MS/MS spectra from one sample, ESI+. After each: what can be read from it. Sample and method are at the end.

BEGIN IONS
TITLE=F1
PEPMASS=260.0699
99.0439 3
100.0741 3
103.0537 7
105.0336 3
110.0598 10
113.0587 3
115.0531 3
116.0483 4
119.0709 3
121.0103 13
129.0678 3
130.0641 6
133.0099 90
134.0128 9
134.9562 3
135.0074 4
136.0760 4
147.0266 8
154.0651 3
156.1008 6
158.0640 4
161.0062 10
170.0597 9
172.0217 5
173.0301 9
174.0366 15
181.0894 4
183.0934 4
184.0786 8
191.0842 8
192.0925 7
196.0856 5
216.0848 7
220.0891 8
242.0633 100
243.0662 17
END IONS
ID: Candidate ion formulas, none certain: C14H14NO2S+ (83% of fragment height); C8H15NNaO7+ (63% of fragment height). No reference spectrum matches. RT 136 s.

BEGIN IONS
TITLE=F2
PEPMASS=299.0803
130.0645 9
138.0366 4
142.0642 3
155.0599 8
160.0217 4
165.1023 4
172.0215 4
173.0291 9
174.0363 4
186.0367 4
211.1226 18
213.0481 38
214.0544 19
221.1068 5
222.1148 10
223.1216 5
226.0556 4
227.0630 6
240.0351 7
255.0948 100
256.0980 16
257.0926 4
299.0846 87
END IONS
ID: Ion formula probably C16H15N2O2S+. Estimated probability 0.72. RT 281 s.
Fragment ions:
299.0846 C16H15N2O2S+ (precursor)
255.0948 C15H15N2S+
227.0630 C13H11N2S+
223.1216 C15H15N2+
221.1068 C15H13N2+
213.0481 C12H9N2S+
211.1226 C14H15N2+
186.0367 C11H8NS+
172.0215 C10H6NS+
155.0599 C10H7N2+
130.0645 C9H8N+

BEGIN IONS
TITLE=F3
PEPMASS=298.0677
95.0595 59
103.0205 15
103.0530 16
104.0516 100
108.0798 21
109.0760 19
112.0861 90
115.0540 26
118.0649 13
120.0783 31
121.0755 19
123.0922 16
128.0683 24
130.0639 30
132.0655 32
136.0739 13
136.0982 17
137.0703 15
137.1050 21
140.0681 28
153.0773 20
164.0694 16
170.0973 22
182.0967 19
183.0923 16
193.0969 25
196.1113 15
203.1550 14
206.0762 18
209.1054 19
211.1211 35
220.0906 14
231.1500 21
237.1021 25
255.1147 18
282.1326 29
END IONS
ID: Low-mass fragments fit 123.0922 C7H11N2+, 109.0760 C6H9N2+. No formula scored well. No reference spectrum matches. RT 252 s.

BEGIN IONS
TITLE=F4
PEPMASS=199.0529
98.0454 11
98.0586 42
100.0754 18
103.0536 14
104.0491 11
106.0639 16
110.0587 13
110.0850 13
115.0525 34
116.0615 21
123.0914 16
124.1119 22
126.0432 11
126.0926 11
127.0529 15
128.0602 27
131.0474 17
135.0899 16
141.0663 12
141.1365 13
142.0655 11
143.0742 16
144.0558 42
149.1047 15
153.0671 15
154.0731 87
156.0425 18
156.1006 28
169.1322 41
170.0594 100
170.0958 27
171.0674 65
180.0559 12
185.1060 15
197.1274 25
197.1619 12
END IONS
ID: No formula scored well. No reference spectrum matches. RT 141 s.

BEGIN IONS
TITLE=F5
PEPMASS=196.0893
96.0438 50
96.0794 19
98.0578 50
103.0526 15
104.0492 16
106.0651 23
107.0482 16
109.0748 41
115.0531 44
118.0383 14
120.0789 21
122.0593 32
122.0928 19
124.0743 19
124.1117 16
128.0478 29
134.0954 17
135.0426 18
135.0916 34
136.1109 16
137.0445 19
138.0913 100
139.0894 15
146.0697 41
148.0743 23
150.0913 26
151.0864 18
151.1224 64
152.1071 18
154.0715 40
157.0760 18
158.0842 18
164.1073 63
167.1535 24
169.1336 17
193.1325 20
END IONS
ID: No formula scored well. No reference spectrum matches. RT 234 s.

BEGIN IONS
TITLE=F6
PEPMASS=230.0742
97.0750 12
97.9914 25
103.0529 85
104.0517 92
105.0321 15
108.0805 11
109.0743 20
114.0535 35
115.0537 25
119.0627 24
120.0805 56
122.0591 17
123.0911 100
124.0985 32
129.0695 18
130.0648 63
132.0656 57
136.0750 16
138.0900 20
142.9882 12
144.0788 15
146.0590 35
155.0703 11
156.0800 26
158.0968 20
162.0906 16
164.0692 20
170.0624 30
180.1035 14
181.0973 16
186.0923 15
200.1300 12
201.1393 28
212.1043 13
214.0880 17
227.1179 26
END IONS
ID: Candidate ion formulas, none certain: C12H12N3S+ (70% of fragment height). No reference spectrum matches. RT 278 s.

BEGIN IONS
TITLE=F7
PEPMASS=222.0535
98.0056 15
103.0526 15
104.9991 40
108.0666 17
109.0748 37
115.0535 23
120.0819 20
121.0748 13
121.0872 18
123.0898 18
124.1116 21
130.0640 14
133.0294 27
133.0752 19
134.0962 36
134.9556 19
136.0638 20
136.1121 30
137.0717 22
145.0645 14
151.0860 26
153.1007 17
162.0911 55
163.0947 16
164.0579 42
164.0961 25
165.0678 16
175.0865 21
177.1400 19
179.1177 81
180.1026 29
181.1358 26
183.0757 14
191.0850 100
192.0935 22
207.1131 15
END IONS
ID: No formula scored well. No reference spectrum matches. RT 263 s.

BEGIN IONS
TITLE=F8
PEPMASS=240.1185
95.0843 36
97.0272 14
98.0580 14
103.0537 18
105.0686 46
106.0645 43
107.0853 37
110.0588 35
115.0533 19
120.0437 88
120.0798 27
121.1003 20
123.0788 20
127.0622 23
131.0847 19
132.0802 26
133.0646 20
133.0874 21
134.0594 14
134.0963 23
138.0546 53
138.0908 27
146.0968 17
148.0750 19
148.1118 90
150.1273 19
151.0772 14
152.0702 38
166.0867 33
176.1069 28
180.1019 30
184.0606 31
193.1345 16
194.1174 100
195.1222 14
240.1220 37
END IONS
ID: Ion C12H18NO4+, likely [M+H]+ of C12H17NO4; structure open. A better scan would help confirm this. Estimated probability 0.82. RT 257 s.
Fragment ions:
240.1220 C12H18NO4+ (precursor)
194.1174 C11H16NO2+
184.0606 C8H10NO4+
180.1019 C10H14NO2+
176.1069 C11H14NO+
166.0867 C9H12NO2+
152.0702 C8H10NO2+
150.1273 C10H16N+
148.1118 C10H14N+
148.0750 C9H10NO+
146.0968 C10H12N+
138.0908 C8H12NO+
138.0546 C7H8NO2+
134.0963 C9H12N+
134.0594 C8H8NO+
133.0646 C9H9O+
132.0802 C9H10N+
131.0847 C10H11+
123.0788 C8H11O+
121.1003 C9H13+
120.0798 C8H10N+
120.0437 C7H6NO+
115.0533 C9H7+
110.0588 C6H8NO+
107.0853 C8H11+
106.0645 C7H8N+
105.0686 C8H9+
103.0537 C8H7+
98.0580 C5H8NO+
97.0272 C5H5O2+
95.0843 C7H11+
Structure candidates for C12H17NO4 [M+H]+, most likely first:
CC1=C(C(=O)O)C(C(C)C)C(C(=O)O)=C(C)N1, p=0.13
CCCC1C(C(=O)O)=C(C)NC(C)=C1C(=O)O, p=0.08
something else, p=0.79

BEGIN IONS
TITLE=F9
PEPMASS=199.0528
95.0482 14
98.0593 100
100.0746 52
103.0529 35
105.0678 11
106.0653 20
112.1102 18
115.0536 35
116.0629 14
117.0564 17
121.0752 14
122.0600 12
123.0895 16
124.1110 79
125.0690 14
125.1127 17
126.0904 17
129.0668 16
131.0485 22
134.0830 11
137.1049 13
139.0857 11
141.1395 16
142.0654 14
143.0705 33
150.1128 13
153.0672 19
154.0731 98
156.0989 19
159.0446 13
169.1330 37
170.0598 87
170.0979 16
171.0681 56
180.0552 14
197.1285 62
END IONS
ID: No formula scored well. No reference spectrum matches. RT 138 s.

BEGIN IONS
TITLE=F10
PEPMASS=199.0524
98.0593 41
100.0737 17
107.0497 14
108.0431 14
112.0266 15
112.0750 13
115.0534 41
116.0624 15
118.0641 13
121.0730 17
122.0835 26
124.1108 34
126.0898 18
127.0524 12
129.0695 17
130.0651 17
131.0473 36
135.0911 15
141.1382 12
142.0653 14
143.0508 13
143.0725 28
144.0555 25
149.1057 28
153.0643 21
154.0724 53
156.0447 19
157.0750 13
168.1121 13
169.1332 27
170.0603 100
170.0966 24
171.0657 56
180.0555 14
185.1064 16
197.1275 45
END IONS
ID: No formula scored well. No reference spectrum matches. RT 140 s.

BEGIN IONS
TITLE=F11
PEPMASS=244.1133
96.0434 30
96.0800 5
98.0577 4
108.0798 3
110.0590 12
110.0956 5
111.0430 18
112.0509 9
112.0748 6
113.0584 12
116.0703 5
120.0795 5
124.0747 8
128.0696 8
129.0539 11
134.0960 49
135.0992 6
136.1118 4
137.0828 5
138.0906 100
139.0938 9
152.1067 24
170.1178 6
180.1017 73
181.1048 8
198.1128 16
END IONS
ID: Ion formula probably C11H18NO5+. This spectrum alone may not be enough to confirm it. Estimated probability 0.59. RT 227 s.
Fragment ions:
198.1128 C10H16NO3+
180.1017 C10H14NO2+
170.1178 C9H16NO2+
152.1067 C9H14NO+
138.0906 C8H12NO+
134.0960 C9H12N+
129.0539 C6H9O3+
128.0696 C6H10NO2+
124.0747 C7H10NO+
120.0795 C8H10N+
116.0703 C5H10NO2+
113.0584 C6H9O2+
112.0748 C6H10NO+
111.0430 C6H7O2+
110.0956 C7H12N+
110.0590 C6H8NO+
96.0800 C6H10N+
96.0434 C5H6NO+

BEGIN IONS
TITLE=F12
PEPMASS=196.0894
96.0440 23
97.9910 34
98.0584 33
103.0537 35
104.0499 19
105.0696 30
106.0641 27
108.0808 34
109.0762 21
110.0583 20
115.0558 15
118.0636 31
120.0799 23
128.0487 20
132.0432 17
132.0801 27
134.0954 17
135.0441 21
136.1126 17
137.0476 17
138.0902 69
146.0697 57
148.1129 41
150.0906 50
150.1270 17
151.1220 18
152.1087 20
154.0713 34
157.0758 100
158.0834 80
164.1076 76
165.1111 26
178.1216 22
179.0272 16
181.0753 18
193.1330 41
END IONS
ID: Low-mass fragments fit 136.1126 C9H14N+, 109.0762 C6H9N2+, 108.0808 C7H10N+. No formula scored well. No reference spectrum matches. RT 239 s.

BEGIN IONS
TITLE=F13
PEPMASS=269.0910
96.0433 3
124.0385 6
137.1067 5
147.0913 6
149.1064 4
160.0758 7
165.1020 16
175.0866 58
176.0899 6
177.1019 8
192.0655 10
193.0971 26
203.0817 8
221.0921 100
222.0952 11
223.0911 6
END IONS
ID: Candidate ion formulas, none certain: C15H13N2O3+ (84% of fragment height). If C15H13N2O3+: fragments: 203.0817 C11H11N2O2+, 192.0655 C10H10NO3+, 160.0758 C10H10NO+, 124.0385 C6H6NO2+. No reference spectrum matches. RT 250 s.

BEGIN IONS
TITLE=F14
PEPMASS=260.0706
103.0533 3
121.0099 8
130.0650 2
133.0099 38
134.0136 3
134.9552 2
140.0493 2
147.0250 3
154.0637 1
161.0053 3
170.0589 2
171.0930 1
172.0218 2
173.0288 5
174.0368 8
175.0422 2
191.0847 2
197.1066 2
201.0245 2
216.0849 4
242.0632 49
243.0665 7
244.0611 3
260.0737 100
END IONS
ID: Candidate ion formulas, none certain: C14H14NO2S+ (81% of fragment height). Top candidate: [M+H]+ of C14H13NO2S. If C14H14NO2S+: main product ions: 242.0632 C14H12NOS+, 216.0849 C13H14NS+, 174.0368 C10H8NS+, 172.0218 C10H6NS+, 161.0053 C9H5OS+, 147.0250 C9H7S+, 133.0099 C8H5S+, 121.0099 C7H5S+, 103.0533 C8H7+. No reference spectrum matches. RT 181 s.

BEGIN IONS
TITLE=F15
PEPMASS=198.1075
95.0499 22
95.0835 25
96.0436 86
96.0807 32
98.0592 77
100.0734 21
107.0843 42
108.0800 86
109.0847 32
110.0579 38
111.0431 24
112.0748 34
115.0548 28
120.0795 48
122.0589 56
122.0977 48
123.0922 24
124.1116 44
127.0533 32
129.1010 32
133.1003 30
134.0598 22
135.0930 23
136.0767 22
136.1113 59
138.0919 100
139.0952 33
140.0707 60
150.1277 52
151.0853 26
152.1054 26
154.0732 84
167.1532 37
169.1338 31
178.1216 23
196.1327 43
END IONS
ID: Low-mass fragments fit 123.0922 C7H11N2+, 96.0807 C6H10N+. No formula scored well. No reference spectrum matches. RT 228 s.

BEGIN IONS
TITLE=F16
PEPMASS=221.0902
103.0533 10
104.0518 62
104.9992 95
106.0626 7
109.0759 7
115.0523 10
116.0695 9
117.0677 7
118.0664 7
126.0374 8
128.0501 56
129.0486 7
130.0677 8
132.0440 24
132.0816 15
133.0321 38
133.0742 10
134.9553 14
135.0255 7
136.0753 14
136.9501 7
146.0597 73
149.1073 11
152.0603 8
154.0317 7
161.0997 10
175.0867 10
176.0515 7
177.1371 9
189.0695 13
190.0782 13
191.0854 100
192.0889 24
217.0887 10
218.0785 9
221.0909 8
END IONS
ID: Ion formula probably C11H13N2O3+. Some main peaks are unassigned, so the spectrum may be mixed. RT 226 s.

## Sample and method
Organism: Photorhabdus or Xenorhabdus
MS platform: impact
Preparation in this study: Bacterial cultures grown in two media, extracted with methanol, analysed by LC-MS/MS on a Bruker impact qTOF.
Extract: methanol
Material: bacterial culture extract
Method: Bruker impact qTOF LC-MS/MS
Title: PhotoXeno Thai screen
MassIVE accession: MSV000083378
